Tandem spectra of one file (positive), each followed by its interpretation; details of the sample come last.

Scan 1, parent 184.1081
138.102=1.000 <C7H12N3+>, 97.076=0.749 <C5H9N2+>, 184.111=0.405 <precursor>, 56.050=0.261 <C3H6N+>, 141.983=0.253, 110.071=0.245 <C5H8N3+>, 113.964=0.219, 139.086=0.203 <C7H11N2O+>, 96.056=0.187 <C4H6N3+>, 59.061=0.102 <C2H7N2+>, 69.070=0.096 <C5H9+>, 142.159=0.093, 112.087=0.085 <C5H10N3+>, 83.061=0.084 <C4H7N2+>
ID: Likely formula C8H13N3O2 ([M+H]+, ion C8H14N3O2+). Likely class: Carboxylic acids and derivatives. Retention 720 s.

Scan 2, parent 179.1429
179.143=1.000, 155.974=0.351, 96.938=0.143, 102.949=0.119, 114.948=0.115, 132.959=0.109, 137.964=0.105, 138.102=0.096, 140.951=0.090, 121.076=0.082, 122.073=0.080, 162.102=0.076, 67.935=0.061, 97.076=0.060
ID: Tentative composition C12H19O+. The call may need more than this one scan. Retention 726 s.

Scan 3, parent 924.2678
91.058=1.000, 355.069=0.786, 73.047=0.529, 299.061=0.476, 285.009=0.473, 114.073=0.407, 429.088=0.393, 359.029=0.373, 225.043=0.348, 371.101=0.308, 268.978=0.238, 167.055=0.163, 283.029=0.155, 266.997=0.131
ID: Likely siloxane background ion. Retention 642 s.

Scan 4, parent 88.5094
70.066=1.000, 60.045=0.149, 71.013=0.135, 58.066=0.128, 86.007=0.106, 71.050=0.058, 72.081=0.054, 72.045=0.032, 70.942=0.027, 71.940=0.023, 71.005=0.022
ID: No confident formula. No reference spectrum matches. Retention 735 s.

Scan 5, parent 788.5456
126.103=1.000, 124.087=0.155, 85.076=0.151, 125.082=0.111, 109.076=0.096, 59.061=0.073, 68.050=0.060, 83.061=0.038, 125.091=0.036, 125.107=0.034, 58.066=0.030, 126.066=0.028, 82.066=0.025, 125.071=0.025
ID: Fragments with one fitting formula: 126.103 C6H12N3+, 125.082 C5H9N4+, 124.087 C6H10N3+, 109.076 C6H9N2+, 85.076 C4H9N2+, 68.050 C4H6N+, 59.061 C2H7N2+. No confident formula. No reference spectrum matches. Retention 662 s.

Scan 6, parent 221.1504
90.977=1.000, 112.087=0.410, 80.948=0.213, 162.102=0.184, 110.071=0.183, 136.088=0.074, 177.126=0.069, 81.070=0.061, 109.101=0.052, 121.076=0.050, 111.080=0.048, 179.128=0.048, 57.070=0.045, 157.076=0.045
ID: Tentative composition C10H17N6+. A better scan would help confirm this. Retention 727 s.

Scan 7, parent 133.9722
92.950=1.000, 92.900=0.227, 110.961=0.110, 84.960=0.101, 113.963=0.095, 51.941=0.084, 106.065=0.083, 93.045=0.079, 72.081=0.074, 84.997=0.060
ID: Likely inorganic or metal-containing ion. Retention 734 s.

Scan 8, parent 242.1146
242.114=1.000 <precursor>, 85.051=0.917, 158.071=0.733 <C9H8N3+>, 200.092=0.182, 201.088=0.106, 110.071=0.076 <C5H8N3+>, 174.013=0.069, 111.079=0.067, 136.074=0.063, 159.066=0.058 <C8H7N4+>, 135.066=0.055 <C6H7N4+>, 160.062=0.055 <C7H6N5+>, 174.102=0.053, 119.061=0.049 <C7H7N2+>
ID: Tentative composition C11H12N7+. Retention 719 s.

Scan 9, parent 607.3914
327.077=1.000, 495.265=0.911 <C30H40O4P+>, 551.328=0.811 <C34H48O4P+>, 383.140=0.617, 57.071=0.476 <C4H9+>, 439.203=0.467 <C26H32O4P+>, 607.390=0.202 <precursor>, 251.046=0.139 <C12H12O4P+>, 233.036=0.078, 91.054=0.069 <C7H7+>, 147.116=0.046 <C11H15+>, 153.069=0.040, 105.070=0.023, 119.085=0.013
ID: Likely formula C38H55O4P ([M+H]+, ion C38H56O4P+). Likely class: Organic phosphoric acids and derivatives. Retention 624 s.
Candidates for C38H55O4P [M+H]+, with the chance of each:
CC(C)(C)c1ccc(OP(=O)(Oc2ccc(C(C)(C)C)cc2C(C)(C)C)Oc2ccc(C(C)(C)C)cc2C(C)(C)C)cc1 (in silico): 0.15
(2-tert-butylphenyl) bis(2,4-ditert-butylphenyl) phosphate, CC(C)(C)c1ccc(OP(=O)(Oc2ccccc2C(C)(C)C)Oc2ccc(C(C)(C)C)cc2C(C)(C)C)c(C(C)(C)C)c1: 0.14
not listed: 0.71

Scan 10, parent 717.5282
717.529=1.000 <precursor>, 95.086=0.376 <C7H11+>, 81.070=0.266 <C6H9+>, 67.055=0.173 <C5H7+>, 57.070=0.156 <C4H9+>, 517.387=0.081 <C30H54NaO5+>, 71.086=0.080 <C5H11+>, 109.101=0.051 <C8H13+>, 223.129=0.050, 461.286=0.044 <C25H42NaO6+>, 446.692=0.036, 260.305=0.035, 274.024=0.035, 281.325=0.035
ID: Tentative composition C41H74NaO8+. Retention 620 s.

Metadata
Instrument: Q Exactive Plus
Study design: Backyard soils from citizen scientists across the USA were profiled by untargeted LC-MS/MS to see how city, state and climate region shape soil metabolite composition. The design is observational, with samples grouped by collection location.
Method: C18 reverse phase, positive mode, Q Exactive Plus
Material: backyard soil
Extract: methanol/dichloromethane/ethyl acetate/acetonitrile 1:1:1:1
Setting: city: Blue Springs
State: MO
Project: Universtiy of Oklahoma USA soils 2019
